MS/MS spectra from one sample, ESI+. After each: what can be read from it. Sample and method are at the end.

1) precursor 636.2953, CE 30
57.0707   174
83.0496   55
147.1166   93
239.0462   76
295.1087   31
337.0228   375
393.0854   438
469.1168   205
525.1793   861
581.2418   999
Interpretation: Low-mass fragments fit 147.1166 C11H15+, 83.0496 C5H7O+. The spectrum may be mixed. RT = 12.7 min

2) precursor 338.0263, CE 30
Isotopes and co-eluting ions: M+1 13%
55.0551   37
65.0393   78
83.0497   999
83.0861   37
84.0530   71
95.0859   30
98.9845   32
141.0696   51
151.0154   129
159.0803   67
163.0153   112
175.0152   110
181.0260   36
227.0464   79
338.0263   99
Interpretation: Low-mass fragments fit 83.0497 C5H7O+. RT = 12.7 min

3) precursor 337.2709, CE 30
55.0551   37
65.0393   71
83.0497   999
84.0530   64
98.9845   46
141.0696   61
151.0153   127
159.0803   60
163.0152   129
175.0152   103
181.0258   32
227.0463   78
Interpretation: Low-mass fragments fit 83.0497 C5H7O+. Formula candidates: C19H38NaO3+ (66% of fragment height). The spectrum may be mixed. RT = 12.7 min

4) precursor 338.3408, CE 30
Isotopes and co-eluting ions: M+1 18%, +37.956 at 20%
55.0550   39
57.0707   33
65.0393   66 <C5H5+>
69.0705   30
83.0497   999 <C5H7O+>
83.0860   52 <C6H11+>
84.0530   75
95.0859   34
97.1016   44 <C7H13+>
98.9844   40
151.0153   119
159.0803   62
163.0152   115
169.0757   31
175.0152   101
181.0256   32
227.0463   87
333.2479   31
Interpretation: Ion formula C22H44NO+; adduct and structure open. A better scan would help confirm this. RT = 12.7 min

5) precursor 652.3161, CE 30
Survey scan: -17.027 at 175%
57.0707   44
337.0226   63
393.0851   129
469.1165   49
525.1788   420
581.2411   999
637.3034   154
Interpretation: Formula candidates: C33H50NO10S+ (90% of fragment height). RT = 12.7 min

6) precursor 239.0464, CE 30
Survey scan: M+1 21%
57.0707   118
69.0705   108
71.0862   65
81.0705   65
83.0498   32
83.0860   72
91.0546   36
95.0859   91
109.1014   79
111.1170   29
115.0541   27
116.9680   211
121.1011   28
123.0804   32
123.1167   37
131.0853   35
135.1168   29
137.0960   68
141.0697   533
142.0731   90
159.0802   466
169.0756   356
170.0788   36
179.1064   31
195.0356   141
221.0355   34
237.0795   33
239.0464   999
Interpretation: Mass differences fit HPO3 to 159.0802, H3PO4 to 141.0697. Low-mass fragments fit 141.0697 C11H9+, 131.0853 C10H11+, 123.0804 C8H11O+, 115.0541 C9H7+, 95.0859 C7H11+, 91.0546 C7H7+, 83.0498 C5H7O+, 81.0705 C6H9+, 69.0705 C5H9+. RT = 12.7 min

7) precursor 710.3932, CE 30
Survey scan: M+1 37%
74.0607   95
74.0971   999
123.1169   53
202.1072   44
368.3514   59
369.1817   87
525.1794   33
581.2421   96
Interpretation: Low-mass fragments fit 74.0971 C4H12N+, 74.0607 C3H8NO+. RT = 12.7 min

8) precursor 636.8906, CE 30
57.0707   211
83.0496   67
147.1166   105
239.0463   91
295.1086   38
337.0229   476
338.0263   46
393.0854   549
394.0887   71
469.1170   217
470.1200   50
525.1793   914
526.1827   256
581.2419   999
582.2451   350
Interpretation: Low-mass fragments fit 147.1166 C11H15+, 83.0496 C5H7O+. The spectrum may be mixed. RT = 12.7 min

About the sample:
Sample origin: Cricetulus griseus
Mass spectrometer: Thermo Q Exactive Orbitrap
Material: Golgi membrane from CHO cells
Extract: acidified chloroform/methanol (1:2)
This injection: Golgi membrane sample; chromatography: Reversed phase; ACQUITY BEH C8 column (2.1 × 100 mm, 1.7 µm)
Data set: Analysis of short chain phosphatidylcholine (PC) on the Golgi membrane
